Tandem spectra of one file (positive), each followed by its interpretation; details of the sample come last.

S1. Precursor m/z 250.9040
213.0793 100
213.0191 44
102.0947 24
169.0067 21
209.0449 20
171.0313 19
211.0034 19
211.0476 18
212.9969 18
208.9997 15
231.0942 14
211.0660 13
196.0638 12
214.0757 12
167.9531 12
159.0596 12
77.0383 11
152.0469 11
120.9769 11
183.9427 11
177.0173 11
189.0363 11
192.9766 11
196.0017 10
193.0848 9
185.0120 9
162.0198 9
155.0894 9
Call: No formula scored well. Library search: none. tR 2.8 min.

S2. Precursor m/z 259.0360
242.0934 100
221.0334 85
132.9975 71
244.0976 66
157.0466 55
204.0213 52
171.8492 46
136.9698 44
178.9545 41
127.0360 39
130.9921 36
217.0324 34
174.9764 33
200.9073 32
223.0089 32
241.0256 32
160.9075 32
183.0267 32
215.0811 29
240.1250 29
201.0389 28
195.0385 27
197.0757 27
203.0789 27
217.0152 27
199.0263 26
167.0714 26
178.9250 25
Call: Mass differences fit H2O to 241.0256. Small ions: 167.0714 C9H11O3+. No formula scored well. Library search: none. tR 2.8 min.

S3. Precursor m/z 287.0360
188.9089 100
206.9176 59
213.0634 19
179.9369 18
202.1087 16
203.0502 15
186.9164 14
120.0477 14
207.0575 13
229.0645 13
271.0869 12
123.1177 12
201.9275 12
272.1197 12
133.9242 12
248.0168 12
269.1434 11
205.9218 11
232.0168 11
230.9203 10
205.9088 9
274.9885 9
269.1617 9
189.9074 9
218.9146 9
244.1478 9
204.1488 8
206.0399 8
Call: No formula scored well. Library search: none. tR 2.8 min.

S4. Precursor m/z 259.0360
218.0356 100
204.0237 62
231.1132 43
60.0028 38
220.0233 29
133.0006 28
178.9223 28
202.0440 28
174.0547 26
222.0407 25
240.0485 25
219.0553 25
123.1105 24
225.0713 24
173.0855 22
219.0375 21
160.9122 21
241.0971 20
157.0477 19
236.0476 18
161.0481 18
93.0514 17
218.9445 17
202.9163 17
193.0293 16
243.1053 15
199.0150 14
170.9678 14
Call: Mass differences fit C2H4O2 to 199.0150. No formula scored well. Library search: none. tR 2.9 min.

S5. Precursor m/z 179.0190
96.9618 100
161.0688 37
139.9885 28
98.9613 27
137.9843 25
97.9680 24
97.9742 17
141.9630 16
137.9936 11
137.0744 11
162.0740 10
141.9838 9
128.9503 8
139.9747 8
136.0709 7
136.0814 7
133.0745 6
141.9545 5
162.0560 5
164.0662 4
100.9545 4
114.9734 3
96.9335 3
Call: Reads as inorganic or metal-containing ion. Estimated probability 0.80. tR 2.9 min.

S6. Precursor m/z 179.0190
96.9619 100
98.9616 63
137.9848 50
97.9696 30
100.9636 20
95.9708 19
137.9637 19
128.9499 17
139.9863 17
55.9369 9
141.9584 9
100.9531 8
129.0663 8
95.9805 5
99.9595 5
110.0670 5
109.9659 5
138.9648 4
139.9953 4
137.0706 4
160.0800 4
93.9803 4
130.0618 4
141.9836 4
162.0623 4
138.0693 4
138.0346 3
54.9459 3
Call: Reads as inorganic or metal-containing ion. Estimated probability 0.80. tR 2.9 min.

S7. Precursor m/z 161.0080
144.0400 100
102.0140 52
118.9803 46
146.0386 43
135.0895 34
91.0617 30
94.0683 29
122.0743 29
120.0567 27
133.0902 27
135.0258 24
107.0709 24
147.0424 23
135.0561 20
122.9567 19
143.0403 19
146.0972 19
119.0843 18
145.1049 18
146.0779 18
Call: No formula scored well. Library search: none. tR 2.9 min.

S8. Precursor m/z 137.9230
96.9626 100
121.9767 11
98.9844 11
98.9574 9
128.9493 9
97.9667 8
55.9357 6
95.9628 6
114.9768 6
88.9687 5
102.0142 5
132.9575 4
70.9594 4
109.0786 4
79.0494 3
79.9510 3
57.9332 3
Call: Reads as inorganic or metal-containing ion. Estimated probability 0.65. tR 2.9 min.

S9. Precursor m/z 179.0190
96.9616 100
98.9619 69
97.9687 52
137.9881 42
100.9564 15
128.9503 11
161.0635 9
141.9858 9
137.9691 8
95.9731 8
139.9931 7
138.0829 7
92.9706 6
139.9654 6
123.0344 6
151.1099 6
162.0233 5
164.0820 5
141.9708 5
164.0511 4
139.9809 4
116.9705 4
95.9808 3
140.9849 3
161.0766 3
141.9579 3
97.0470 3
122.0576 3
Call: Reads as inorganic or metal-containing ion. Estimated probability 0.80. tR 2.9 min.

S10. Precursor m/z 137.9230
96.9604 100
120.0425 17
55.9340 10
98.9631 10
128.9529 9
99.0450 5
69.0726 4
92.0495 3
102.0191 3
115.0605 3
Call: Reads as inorganic or metal-containing ion. Estimated probability 0.80. tR 2.9 min.

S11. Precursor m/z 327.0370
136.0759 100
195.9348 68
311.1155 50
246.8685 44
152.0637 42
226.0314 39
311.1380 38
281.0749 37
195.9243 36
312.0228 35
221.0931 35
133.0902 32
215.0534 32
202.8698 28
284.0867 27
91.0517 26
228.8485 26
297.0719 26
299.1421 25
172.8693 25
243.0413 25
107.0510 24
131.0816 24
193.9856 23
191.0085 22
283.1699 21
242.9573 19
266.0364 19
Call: Small ions: 136.0759 C8H10NO+. Commonly read as 136.0759 (tyrosine immonium), though other structures fit. No formula scored well. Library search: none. tR 2.9 min.

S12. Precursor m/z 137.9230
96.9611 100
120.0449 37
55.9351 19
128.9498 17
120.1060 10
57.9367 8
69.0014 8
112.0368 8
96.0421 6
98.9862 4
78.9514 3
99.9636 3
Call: Reads as inorganic or metal-containing ion. Estimated probability 0.80. tR 2.9 min.

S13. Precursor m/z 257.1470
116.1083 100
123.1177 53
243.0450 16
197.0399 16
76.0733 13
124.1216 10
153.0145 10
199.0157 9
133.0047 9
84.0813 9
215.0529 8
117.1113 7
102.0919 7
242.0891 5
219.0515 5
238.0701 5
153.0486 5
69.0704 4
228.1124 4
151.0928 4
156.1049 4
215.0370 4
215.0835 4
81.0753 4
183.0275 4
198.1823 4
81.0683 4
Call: Small ions: 102.0919 C5H12NO+, 84.0813 C5H10N+. No formula scored well. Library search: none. tR 2.9 min.

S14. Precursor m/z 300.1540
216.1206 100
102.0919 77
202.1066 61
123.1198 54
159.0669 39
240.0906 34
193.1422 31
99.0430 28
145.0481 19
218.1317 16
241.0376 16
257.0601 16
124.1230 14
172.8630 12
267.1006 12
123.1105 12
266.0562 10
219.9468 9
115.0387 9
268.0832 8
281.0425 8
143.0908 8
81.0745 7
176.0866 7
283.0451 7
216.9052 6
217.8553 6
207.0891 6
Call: Small ions: 159.0669 C8H7N4+, 115.0387 C5H7O3+, 102.0919 C5H12NO+. No formula scored well. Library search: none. tR 2.9 min.

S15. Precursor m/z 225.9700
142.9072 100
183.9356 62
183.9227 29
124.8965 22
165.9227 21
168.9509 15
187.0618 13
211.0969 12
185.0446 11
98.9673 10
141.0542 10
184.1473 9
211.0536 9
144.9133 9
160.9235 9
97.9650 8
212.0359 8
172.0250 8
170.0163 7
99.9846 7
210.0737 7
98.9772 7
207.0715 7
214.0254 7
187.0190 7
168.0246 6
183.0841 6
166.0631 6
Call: Mass differences fit C3H6 to 183.9227. No formula scored well. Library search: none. tR 2.9 min.

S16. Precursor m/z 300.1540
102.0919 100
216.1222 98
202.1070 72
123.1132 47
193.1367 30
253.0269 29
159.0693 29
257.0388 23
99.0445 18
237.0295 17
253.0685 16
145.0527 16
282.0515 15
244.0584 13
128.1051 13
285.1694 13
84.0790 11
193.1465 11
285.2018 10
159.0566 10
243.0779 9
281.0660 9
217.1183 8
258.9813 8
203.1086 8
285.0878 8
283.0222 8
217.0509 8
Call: Small ions: 102.0919 C5H12NO+, 99.0445 C5H7O2+. No formula scored well. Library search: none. tR 3.0 min.

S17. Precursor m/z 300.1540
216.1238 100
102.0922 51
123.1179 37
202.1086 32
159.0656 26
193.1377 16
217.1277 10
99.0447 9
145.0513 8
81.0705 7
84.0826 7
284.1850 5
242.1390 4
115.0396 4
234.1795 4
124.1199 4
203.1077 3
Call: Small ions: 145.0513 C7H5N4+, 102.0922 C5H12NO+, 99.0447 C5H7O2+, 81.0705 C6H9+. No formula scored well. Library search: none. tR 3.0 min.

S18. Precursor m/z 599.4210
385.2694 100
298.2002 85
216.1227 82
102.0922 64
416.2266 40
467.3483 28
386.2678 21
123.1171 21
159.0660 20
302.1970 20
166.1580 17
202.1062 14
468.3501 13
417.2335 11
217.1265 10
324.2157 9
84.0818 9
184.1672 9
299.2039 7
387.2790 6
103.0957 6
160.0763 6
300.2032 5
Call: Small ions: 123.1171 C9H15+, 102.0922 C5H12NO+. No formula scored well. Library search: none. tR 3.0 min.

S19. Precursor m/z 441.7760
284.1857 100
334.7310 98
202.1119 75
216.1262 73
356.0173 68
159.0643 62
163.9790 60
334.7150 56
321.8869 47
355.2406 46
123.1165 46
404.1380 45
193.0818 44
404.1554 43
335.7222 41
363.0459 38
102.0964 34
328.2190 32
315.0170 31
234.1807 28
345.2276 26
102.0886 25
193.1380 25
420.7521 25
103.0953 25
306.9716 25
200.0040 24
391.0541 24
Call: Small ions: 123.1165 C9H15+. No formula scored well. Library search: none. tR 3.0 min.

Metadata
Sample origin: Lecanicillium psalliotae
MS platform: Xevo TQ MS
Study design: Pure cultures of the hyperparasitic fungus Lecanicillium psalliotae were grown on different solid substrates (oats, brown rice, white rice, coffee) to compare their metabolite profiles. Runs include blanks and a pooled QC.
This injection: medium: brown rice; strain: H35
Data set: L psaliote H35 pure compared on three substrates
